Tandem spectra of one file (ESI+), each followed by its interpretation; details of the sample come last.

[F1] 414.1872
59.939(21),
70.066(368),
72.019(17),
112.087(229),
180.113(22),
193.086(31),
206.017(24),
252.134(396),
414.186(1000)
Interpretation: Mass differences fit C6H10O5 to 252.134. By mass alone: 112.087 C5H10N3+, 70.066 C4H8N+. Commonly read as 70.066 (proline immonium), though other structures fit. Candidate ion formulas, none certain: C18H28N3O8+ 0.35. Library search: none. Elutes at 1.9 min.

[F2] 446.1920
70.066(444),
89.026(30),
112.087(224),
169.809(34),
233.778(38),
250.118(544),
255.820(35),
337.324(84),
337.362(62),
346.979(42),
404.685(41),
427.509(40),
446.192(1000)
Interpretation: By mass alone: 112.087 C5H10N3+, 70.066 C4H8N+. Commonly read as 70.066 (proline immonium), though other structures fit. Candidate ion formulas, none certain: C22H28N3O7+ 0.38. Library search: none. Elutes at 4.1 min.

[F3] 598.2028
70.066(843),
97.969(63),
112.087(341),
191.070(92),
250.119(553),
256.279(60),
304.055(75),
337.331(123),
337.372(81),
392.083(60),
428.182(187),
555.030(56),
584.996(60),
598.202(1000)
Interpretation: By mass alone: 70.066 C4H8N+. Commonly read as 70.066 (proline immonium), though other structures fit. Formula: undetermined. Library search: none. Elutes at 4.2 min.

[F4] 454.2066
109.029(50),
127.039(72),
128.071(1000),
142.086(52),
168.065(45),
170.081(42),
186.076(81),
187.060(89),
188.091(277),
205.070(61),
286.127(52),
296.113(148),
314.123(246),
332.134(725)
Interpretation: Tentative composition C22H32NO9+. (p = 0.57). Elutes at 4.3 min.
Peaks: 332.134 = C14H22NO8+ | 314.123 = C14H20NO7+ | 296.113 = C14H18NO6+ | 205.070 = C8H13O6+ | 188.091 = C8H14NO4+ | 187.060 = C8H11O5+ | 186.076 = C8H12NO4+ | 170.081 = C8H12NO3+ | 168.065 = C8H10NO3+ | 142.086 = C7H12NO2+ | 128.071 = C6H10NO2+ | 127.039 = C6H7O3+ | 109.029 = C6H5O2+

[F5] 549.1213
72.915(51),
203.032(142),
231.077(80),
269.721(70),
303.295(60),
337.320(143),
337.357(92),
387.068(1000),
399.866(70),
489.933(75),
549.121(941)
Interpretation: Ion C23H26NaO14+, likely [M+Na]+ of C23H26O14; structure open. This scan alone may not settle the call. (p = 0.93). Elutes at 4.3 min.
Peaks: 549.121 = C23H26NaO14+ precursor | 387.068 = C17H16NaO9+ | 231.077 = C15H12NaO+ | 203.032 = C9H8NaO4+
Structure candidates for C23H26O14 [M+Na]+, most likely first: COc1cc(C(=O)Oc2cc(O)cc(O)c2CC(=O)OC2OC(CO)C(O)C(O)C2O)cc(OC)c1O (in silico), p=0.12 | COc1cc(C(=O)Oc2cc(OC3OC(CO)C(O)C(O)C3O)cc(O)c2CC(=O)O)cc(OC)c1O (in silico), p=0.06 | other, p=0.82

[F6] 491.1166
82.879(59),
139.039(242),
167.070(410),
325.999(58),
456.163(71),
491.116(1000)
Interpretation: Tentative composition C23H23O12+. This scan alone may not settle the call. (p = 0.76). Elutes at 4.5 min.
Peaks: 491.116 = C23H23O12+ precursor | 167.070 = C9H11O3+ | 139.039 = C7H7O3+

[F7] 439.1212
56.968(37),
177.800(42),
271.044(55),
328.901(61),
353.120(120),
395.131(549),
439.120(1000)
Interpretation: Tentative composition C18H24NaO11+. (p = 0.85). Elutes at 4.8 min.
Peaks: 439.120 = C18H24NaO11+ precursor | 395.131 = C17H24NaO9+ | 353.120 = C15H22NaO8+

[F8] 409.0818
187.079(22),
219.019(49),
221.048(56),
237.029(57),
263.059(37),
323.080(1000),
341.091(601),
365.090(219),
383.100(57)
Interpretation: Candidate ion formulas, none certain: C16H17N4O7S+ 0.35. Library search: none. Elutes at 4.9 min.

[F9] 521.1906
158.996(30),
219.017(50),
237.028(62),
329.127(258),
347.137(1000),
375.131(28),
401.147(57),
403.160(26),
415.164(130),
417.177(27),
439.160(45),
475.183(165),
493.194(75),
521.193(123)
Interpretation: Candidate ion formulas, none certain: C21H34N2O11P+ 0.09. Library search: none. Elutes at 5.1 min.

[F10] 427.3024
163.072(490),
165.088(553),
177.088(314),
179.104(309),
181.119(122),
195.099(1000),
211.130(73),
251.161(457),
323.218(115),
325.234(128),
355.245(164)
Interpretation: Candidate ion formulas, none certain: C22H44NaO6+ 0.15. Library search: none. Elutes at 7.9 min.

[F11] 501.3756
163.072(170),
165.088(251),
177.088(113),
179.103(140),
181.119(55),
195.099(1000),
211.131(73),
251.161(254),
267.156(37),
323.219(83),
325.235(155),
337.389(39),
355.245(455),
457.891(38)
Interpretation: Candidate ion formulas, none certain: C26H54NaO7+ 0.44. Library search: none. Elutes at 8.0 min.

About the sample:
Sample origin: Crassula rupestris
MS platform: Orbitrap Fusion
This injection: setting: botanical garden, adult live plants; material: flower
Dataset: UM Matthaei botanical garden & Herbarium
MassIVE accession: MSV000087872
